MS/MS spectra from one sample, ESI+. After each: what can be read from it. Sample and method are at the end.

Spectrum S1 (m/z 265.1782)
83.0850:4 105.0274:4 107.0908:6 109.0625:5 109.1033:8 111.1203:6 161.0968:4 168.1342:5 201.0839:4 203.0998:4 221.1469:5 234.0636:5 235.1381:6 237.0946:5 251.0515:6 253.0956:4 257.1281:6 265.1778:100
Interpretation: Ion formula probably C14H26NaO3+. This ion alone may not settle the call. RT 5.2 min.

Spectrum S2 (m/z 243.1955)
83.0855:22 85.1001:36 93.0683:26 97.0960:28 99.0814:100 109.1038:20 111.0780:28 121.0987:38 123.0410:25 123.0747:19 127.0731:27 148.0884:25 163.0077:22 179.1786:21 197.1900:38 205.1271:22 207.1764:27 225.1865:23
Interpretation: Ion formula C14H27O3+; adduct and structure open. RT 5.2 min.

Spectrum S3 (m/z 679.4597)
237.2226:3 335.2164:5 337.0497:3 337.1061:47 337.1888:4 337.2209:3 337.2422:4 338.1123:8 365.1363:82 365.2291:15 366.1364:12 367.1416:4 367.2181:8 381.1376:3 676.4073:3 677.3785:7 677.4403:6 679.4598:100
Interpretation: Ion formula probably C33H68NaO12+. This ion alone may not settle the call. RT 5.2 min.

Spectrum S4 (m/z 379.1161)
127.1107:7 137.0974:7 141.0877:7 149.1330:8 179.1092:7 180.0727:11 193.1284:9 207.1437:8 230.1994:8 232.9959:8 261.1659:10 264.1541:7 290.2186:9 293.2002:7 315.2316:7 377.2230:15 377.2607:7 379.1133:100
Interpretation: Ion formula probably C20H20NaO6+. A better scan would help confirm this. RT 5.2 min.

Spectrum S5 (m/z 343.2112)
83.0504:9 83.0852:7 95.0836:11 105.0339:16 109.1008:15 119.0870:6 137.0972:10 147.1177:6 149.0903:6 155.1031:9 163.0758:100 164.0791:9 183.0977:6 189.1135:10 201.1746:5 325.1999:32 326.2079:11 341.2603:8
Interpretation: Ion formula probably C18H31O6+. RT 5.2 min.
Peak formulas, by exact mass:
  83.0852 C6H11+
  105.0339 C7H5O+
  109.1008 C8H13+
  137.0972 C9H13O+
  147.1177 C11H15+
  163.0758 C10H11O2+
  325.1999 C18H29O5+ (H2O lost)
  326.2079 C18H30O5+•

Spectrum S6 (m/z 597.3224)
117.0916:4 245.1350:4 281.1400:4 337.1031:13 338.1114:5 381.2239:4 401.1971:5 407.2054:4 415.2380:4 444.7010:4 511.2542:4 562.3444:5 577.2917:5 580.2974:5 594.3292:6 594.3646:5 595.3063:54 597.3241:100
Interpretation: By mass alone: 117.0916 C6H13O2+. Formula: undetermined. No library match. RT 5.2 min.

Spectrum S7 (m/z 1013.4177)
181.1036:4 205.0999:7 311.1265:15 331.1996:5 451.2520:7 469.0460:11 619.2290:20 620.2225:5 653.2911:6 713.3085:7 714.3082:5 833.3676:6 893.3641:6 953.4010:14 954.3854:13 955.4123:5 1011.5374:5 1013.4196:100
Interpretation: Ion formula probably C46H70NaO23+. A better scan would help confirm this. RT 5.2 min.
Peak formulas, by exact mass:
  619.2290 C20H43O21+
  653.2911 C34H46NaO11+
  713.3085 C27H53O21+
  1013.4196 C46H70NaO23+ (precursor)

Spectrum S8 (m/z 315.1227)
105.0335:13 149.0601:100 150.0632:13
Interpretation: [M+H]+ of C18H18O5; best candidate, uncertain: Diethylene glycol dibenzoate, O=C(OCCOCCOC(=O)c1ccccc1)c1ccccc1. RT 5.3 min.
Peak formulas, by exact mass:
  105.0335 C7H5O+
  149.0601 C9H9O2+
Ranked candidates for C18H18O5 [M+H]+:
  Diethylene glycol dibenzoate, O=C(OCCOCCOC(=O)c1ccccc1)c1ccccc1 62%
  none of these 38%

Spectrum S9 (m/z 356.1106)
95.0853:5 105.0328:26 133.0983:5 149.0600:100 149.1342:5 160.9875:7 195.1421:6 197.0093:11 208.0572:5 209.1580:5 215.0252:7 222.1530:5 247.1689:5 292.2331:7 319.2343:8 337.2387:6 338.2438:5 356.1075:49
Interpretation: Ion formula probably C17H19NNaO6+. RT 5.3 min.
Peak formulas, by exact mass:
  95.0853 C7H11+
  105.0328 C7H5O+
  149.0600 C9H9O2+
  197.0093 C8H5O6+
  208.0572 C8H11NNaO4+
  356.1075 C17H19NNaO6+ (precursor)

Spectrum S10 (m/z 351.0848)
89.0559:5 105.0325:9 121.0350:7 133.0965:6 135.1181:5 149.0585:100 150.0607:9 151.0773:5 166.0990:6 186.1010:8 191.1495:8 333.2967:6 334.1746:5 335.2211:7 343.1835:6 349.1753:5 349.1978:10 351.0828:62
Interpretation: Ion formula probably C18H16NaO6+. A better scan would help confirm this. RT 5.3 min.

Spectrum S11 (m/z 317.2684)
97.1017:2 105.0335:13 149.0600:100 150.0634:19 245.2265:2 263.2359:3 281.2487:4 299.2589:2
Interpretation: Ion C18H37O4+, likely [M+H]+ of C18H36O4; structure open. RT 5.3 min.

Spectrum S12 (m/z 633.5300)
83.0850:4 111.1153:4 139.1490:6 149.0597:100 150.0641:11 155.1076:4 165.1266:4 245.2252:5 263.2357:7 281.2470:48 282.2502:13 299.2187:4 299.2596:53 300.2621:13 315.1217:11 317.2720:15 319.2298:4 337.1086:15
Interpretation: Ion formula probably C36H73O8+. RT 5.4 min.
Peak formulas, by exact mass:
  139.1490 C10H19+
  149.0597 C9H9O2+
  155.1076 C9H15O2+
  245.2252 C18H29+
  263.2357 C18H31O+
  281.2470 C18H33O2+
  299.2596 C18H35O3+

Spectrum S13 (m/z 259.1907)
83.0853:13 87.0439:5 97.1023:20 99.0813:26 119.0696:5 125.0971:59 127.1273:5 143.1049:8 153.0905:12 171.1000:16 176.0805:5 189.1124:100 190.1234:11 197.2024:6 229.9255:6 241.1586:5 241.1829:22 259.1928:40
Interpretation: Ion formula probably C14H27O4+. Likely class: Fatty Acyls. RT 5.4 min.
Peak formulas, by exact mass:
  83.0853 C6H11+
  87.0439 C4H7O2+
  99.0813 C6H11O+
  119.0696 C5H11O3+
  125.0971 C8H13O+
  189.1124 C9H17O4+ (C5H10 lost)
  259.1928 C14H27O4+ (precursor)
Ranked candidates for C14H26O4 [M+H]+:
  9-(3-methylbutoxy)-9-oxononanoic acid, CC(C)CCOC(=O)CCCCCCCC(=O)O 23%
  9-oxo-9-pentoxynonanoic acid, CCCCCOC(=O)CCCCCCCC(=O)O 10%
  none of these 67%

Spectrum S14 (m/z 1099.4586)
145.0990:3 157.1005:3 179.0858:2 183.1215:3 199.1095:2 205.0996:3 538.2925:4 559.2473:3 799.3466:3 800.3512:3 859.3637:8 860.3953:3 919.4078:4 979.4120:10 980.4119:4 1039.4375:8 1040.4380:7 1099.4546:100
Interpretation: Neutral losses: C2H4O2 to 1039.4375. By mass alone: 157.1005 C12H13+. Formula: undetermined. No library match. RT 5.4 min.

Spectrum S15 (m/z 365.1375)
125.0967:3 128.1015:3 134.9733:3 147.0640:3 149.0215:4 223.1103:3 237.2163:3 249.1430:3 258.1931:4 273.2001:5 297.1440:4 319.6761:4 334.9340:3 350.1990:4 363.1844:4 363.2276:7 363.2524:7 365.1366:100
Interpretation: Ion formula probably C20H22NaO5+. A better scan would help confirm this. RT 5.4 min.

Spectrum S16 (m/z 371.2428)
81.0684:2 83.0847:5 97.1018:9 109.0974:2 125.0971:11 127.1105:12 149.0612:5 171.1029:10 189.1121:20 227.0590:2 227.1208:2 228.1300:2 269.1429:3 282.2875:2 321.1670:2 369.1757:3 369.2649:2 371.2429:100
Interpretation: Ion formula probably C20H35O6+. A better scan would help confirm this. RT 5.4 min.
Peak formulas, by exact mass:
  83.0847 C6H11+
  97.1018 C7H13+
  125.0971 C8H13O+
  189.1121 C9H17O4+
  371.2429 C20H35O6+ (precursor)

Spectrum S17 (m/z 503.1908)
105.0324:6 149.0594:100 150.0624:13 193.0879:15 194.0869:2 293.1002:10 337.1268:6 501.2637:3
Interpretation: Ion formula probably C26H31O10+. This ion alone may not settle the call. RT 5.4 min.
Peak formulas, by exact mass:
  149.0594 C9H9O2+
  337.1268 C17H21O7+

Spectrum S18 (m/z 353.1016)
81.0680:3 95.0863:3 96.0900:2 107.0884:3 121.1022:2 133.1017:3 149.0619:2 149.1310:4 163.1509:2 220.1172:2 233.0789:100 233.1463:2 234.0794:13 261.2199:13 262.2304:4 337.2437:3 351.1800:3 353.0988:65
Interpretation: Ion C18H18NaO6+, likely [M+Na]+ of C18H18O6; structure open. RT 5.4 min.
Peak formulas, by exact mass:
  233.0789 C11H14NaO4+
  353.0988 C18H18NaO6+ (precursor)
Ranked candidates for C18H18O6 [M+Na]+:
  O=C(OCCOCCOC(=O)c1ccccc1O)c1ccccc1 (in silico) 19%
  none of these 81%

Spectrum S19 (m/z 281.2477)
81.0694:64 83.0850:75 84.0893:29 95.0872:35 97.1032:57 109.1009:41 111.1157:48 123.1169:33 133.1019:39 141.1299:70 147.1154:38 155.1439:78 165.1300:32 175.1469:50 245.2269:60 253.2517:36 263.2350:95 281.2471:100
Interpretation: Ion formula C18H33O2+; adduct and structure open. A better scan would help confirm this. RT 5.5 min.

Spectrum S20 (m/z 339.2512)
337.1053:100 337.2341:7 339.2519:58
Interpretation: Ion formula probably C18H36NaO4+. Some main peaks are unassigned, so the spectrum may be mixed. RT 5.5 min.

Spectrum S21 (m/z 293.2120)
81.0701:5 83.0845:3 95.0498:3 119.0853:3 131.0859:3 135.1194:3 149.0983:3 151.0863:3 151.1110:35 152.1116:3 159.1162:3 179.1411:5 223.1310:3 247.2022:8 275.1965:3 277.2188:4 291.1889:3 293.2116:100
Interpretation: Ion formula probably C18H29O3+. RT 5.5 min.
Peak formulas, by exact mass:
  81.0701 C6H9+
  95.0498 C6H7O+
  119.0853 C9H11+
  131.0859 C10H11+
  151.1110 C10H15O+
  159.1162 C12H15+
  293.2116 C18H29O3+ (precursor)

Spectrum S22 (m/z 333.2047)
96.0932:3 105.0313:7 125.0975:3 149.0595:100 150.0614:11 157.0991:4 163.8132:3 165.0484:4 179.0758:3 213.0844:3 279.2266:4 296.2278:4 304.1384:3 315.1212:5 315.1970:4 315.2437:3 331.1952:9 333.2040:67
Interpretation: Ranked ion formulas (unconfirmed): C20H29O4+, score 0.55. If right, neutral C20H28O4, [M+H]+. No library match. RT 5.5 min.

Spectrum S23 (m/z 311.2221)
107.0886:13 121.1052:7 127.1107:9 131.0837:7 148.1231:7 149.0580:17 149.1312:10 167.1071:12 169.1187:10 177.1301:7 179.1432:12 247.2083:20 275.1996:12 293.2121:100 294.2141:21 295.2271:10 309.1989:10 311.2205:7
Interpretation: Ion C18H31O4+, likely [M+H]+ of C18H30O4; structure open. RT 5.5 min.
Peak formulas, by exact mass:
  167.1071 C10H15O2+
  179.1432 C12H19O+
  275.1996 C18H27O2+ (2 H2O lost)
  293.2121 C18H29O3+ (H2O lost)
  311.2205 C18H31O4+ (precursor)

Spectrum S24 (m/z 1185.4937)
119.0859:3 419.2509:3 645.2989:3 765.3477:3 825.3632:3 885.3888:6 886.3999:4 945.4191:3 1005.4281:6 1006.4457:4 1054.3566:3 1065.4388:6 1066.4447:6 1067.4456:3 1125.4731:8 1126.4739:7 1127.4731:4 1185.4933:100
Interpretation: Neutral losses: C2H4O2 to 1125.4731, C6H12O6 to 1005.4281. By mass alone: 119.0859 C9H11+. Formula: undetermined. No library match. RT 5.5 min.

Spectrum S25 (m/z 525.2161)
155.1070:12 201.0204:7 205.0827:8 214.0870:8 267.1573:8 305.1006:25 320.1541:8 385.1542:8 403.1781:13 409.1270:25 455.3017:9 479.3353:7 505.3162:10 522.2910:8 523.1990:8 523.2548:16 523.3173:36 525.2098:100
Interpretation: By mass alone: 155.1070 C9H15O2+. Formula: undetermined. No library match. RT 5.5 min.

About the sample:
Organism or sample type: Homo sapiens
Mass spectrometer: maXis
This injection: material: feces
Study: Danone fermentation study
Tags: fecal, fermentation, fermented foods
